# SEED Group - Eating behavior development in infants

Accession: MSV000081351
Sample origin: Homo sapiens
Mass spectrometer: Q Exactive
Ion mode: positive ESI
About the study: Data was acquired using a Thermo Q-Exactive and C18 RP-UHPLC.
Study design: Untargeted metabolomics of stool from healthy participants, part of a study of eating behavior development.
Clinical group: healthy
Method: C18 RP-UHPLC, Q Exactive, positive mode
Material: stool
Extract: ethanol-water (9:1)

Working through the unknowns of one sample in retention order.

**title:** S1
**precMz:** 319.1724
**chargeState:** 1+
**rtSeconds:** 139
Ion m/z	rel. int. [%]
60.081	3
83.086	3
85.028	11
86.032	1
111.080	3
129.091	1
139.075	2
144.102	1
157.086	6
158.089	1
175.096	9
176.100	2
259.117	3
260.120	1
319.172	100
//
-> Tentatively hexaethylene glycol monomethyl ether, COCCOCCOCCOCCOCCOCCO (C13H28O7, [M+Na]+). Likely class: Organooxygen compounds. Another ion of the same compound would help confirm this. (p = 0.64).
Peak formulas, by exact mass: 319.172 C13H28NaO7+ (precursor); 175.096 C8H15O4+; 157.086 C8H13O3+; 139.075 C8H11O2+; 129.091 C7H13O2+; 111.080 C7H11O+; 85.028 C4H5O2+; 83.086 C6H11+

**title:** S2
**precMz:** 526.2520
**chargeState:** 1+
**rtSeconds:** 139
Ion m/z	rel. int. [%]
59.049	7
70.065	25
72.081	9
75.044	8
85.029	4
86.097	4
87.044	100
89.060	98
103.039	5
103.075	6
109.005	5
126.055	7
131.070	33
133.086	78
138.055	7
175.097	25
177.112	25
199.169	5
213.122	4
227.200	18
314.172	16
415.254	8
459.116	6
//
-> Small ions: 138.055 C7H8NO2+, 131.070 C6H11O3+, 126.055 C6H8NO2+, 103.075 C5H11O2+, 89.060 C4H9O2+, 87.044 C4H7O2+, 75.044 C3H7O2+, 72.081 C4H10N+, 70.065 C4H8N+, 59.049 C3H7O+. Often a marker: 89.060 (polyethylene glycol unit), 70.065 (proline immonium); isomers are possible.

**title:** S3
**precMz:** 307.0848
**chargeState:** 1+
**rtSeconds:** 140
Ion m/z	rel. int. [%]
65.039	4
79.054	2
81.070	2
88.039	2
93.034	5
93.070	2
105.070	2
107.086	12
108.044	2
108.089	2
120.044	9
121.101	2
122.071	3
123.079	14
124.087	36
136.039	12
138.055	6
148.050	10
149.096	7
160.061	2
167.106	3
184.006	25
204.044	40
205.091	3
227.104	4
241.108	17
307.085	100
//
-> [M+H]+ of C13H14N4O3S, probably Cc1cc(C)nc(NS(=O)(=O)c2ccc(NC=O)cc2)n1. Likely class: Benzene and substituted derivatives. (p = 0.71).
Peak formulas, by exact mass: 307.085 C13H15N4O3S+ (precursor); 241.108 C13H13N4O+ loss of H2O2S; 227.104 C13H13N3O+•; 204.044 C6H10N3O3S+; 184.006 C7H6NO3S+ from *S(=O)(=O)c1ccc(NC=O)cc1; 149.096 C10H13O+; 148.050 C7H6N3O+; 138.055 C7H8NO2+; 136.039 C7H6NO2+; 124.087 C6H10N3+ from *Nc1nc(C)cc(C)n1; 123.079 C6H9N3+•; 122.071 C6H8N3+ from *Nc1nc(C)cc(C)n1; 120.044 C7H6NO+ from *c1ccc(NC=O)cc1; 108.044 C6H6NO+; 107.086 C8H11+; 105.070 C8H9+; 93.070 C7H9+; 93.034 C6H5O+; 88.039 C3H6NO2+; 81.070 C6H9+; 79.054 C6H7+; 65.039 C5H5+
Structure candidates for C13H14N4O3S [M+H]+, most likely first: Cc1cc(C)nc(NS(=O)(=O)c2ccc(NC=O)cc2)n1 (71%); not listed (29%)

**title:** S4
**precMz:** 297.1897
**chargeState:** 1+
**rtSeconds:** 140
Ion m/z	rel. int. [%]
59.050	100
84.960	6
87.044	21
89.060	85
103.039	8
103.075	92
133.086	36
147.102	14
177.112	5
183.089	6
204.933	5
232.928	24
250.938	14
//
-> Tentatively hexaethylene glycol monomethyl ether, COCCOCCOCCOCCOCCOCCO (C13H28O7, [M+H]+). Likely class: Organooxygen compounds. (p = 0.69).
Peak formulas, by exact mass: 177.112 C8H17O4+; 147.102 C7H15O3+; 103.075 C5H11O2+; 103.039 C4H7O3+; 89.060 C4H9O2+; 87.044 C4H7O2+; 59.050 C3H7O+
Structure candidates for C13H28O7 [M+H]+, most likely first: hexaethylene glycol monomethyl ether, COCCOCCOCCOCCOCCOCCO (69%); not listed (31%)

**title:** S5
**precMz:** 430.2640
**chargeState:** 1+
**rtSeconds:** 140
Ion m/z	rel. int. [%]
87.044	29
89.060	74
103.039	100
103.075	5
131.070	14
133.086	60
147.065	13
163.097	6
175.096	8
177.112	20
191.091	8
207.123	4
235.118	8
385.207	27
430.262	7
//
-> Tentatively CCOC(=O)COCCOCCOCCOCCOCCOCCOCCO (C18H36O10, [M+NH4]+). Likely class: Carboxylic acids and derivatives. (p = 0.68).
Peak formulas, by exact mass: 430.262 C18H40NO10+ (precursor); 385.207 C16H33O10+ loss of C2H7N; 235.118 C10H19O6+; 207.123 C9H19O5+; 191.091 C8H15O5+; 177.112 C8H17O4+; 175.096 C8H15O4+; 163.097 C7H15O4+; 147.065 C6H11O4+; 131.070 C6H11O3+; 103.075 C5H11O2+; 103.039 C4H7O3+; 89.060 C4H9O2+; 87.044 C4H7O2+
Structure candidates for C18H36O10 [M+NH4]+, most likely first: CCOC(=O)COCCOCCOCCOCCOCCOCCOCCO (68%); COC(=O)CCOCCOCCOCCOCCOCCOCCOCCO (5%); not listed (27%)

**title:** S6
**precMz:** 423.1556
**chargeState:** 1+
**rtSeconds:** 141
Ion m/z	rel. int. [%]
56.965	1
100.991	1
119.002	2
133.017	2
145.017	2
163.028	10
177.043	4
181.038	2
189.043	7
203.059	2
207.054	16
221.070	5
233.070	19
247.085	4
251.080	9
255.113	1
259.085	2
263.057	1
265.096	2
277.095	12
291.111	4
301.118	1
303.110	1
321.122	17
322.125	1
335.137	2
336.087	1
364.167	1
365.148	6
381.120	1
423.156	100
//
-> Reads as metal adduct ion. (p = 0.51)

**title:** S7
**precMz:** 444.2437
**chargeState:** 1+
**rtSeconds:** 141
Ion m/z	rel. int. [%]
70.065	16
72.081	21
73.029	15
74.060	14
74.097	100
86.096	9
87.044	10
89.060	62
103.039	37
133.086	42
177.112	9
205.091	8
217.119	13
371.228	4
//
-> Best ion formula, uncertain: C18H38NO11+. (p = 0.61).
Peak formulas, by exact mass: 371.228 C16H35O9+ loss of C2H3NO2; 177.112 C8H17O4+; 103.039 C4H7O3+; 89.060 C4H9O2+; 87.044 C4H7O2+; 73.029 C3H5O2+

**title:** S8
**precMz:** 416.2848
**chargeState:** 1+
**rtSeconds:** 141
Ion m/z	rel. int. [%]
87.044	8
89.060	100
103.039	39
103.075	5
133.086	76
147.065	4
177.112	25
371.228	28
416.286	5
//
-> Ion C18H42NO9+, likely [M+NH4]+ of C18H38O9; structure open. Likely class: Organooxygen compounds. (p = 0.83).
Peak formulas, by exact mass: 416.286 C18H42NO9+ (precursor); 371.228 C16H35O9+ loss of C2H7N; 177.112 C8H17O4+; 147.065 C6H11O4+; 103.075 C5H11O2+; 103.039 C4H7O3+; 89.060 C4H9O2+; 87.044 C4H7O2+
Structure candidates for C18H38O9 [M+NH4]+, most likely first: 3,6,9,12,15,18,21,24-octaoxahexacosan-1-ol, CCOCCOCCOCCOCCOCCOCCOCCOCCO (41%); not listed (59%)
